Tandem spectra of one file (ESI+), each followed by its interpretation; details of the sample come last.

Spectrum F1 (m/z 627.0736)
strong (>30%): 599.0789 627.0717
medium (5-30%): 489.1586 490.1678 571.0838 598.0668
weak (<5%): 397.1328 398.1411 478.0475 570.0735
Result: Precursor loses CO to 599.0789. Retention time: 578 s.

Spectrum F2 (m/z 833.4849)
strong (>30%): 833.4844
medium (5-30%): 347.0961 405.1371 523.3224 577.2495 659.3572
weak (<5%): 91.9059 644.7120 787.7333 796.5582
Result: A weak lead: SQDG 32:0, C41H78O12S, [M+K]+. Another ion of the same compound would help confirm this. Retention time: 576 s.

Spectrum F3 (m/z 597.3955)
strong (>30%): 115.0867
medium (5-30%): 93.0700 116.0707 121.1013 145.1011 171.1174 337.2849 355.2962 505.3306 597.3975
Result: Main product ions: 505.3306 C33H45O4+, 145.1011 C11H13+. Tentative composition C40H53O4+. Much of the strong signal is not assigned to this ion. Retention time: 578 s.

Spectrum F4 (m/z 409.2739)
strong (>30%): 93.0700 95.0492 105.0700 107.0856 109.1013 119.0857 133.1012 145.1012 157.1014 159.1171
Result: Fragments: 157.1014 C12H13+, 119.0857 C9H11+. C27H37O3+; most likely C27H36O3 as [M+H]+. No structure assigned. Retention time: 575 s.
Possible structures for C27H36O3 [M+H]+ (probability): Apo-10'-violaxanthal, CC(C=CC=O)=CC=CC=C(C)C=CC=C(C)C=CC12OC1(C)CC(O)CC2(C)C (0.11); CC(C=CC=O)=CC=CC=C(C)C=CC=C(C)C1C=C2C(C)(C)CC(O)CC2(C)O1 (in silico) (0.05); CC(=O)CCCC(C)(C)C(=O)C=CC(C)=CC=CC(C)=CC=CC=C(C)C=CC=O (0.03); something else (0.81)

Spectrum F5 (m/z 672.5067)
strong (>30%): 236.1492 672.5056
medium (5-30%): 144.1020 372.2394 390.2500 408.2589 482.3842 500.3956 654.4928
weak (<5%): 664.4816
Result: Candidate ion formulas, none certain: C37H70NO9+, score 0.79. Top candidate: [M+H]+ of C37H69NO9. Assuming C37H70NO9+: main product ions: 500.3956 C28H54NO6+, 408.2589 C19H38NO8+, 390.2500 C19H36NO7+, 236.1492 C10H22NO5+. Retention time: 576 s.

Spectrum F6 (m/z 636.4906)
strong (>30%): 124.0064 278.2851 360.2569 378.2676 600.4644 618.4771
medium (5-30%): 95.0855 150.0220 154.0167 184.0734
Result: Assigned ions: 618.4771 C34H68NO6S+, 600.4644 C34H66NO5S+, 378.2676 C19H40NO4S+, 360.2569 C19H38NO3S+, 278.2851 C19H36N+, 124.0064 C2H6NO3S+. C34H70NO7S+; most likely C34H69NO7S as [M+H]+. No structure assigned. Retention time: 577 s.

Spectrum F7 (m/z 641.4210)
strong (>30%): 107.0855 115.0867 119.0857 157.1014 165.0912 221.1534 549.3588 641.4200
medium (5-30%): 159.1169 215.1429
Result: Assigned ions: 549.3588 C35H49O5+, 221.1534 C14H21O2+, 165.0912 C10H13O2+, 157.1014 C12H13+, 119.0857 C9H11+, 107.0855 C8H11+. Composition C42H57O5+; not identified further. Retention time: 588 s.
Possible structures for C42H58O6 [M+H-H2O]+ (probability): Fucoxanthin, CC(=O)OC1CC(C)(C)C(=C=CC(C)=CC=CC(C)=CC=CC=C(C)C=CC=C(C)C(=O)CC23OC2(C)CC(O)CC3(C)C)C(C)(O)C1 (0.23); something else (0.77)

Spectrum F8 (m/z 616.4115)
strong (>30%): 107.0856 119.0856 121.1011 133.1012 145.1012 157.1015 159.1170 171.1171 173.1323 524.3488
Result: Candidate ion formulas, none certain: C36H59NO5P+, score 0.10. Fragments with one fitting formula: 157.1015 C12H13+, 145.1012 C11H13+, 133.1012 C10H13+, 119.0856 C9H11+, 107.0856 C8H11+. Retention time: 585 s.

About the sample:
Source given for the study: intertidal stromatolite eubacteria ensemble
Acquired on: Q Exactive
Preparation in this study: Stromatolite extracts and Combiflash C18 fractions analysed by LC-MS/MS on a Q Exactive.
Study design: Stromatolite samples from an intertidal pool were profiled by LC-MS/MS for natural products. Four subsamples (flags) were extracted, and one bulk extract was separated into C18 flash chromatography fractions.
Flag: 3
Material: stromatolite
Setting: intertidal pool
Dataset: South African Stromatolites 03/18 Scoenmakerskop
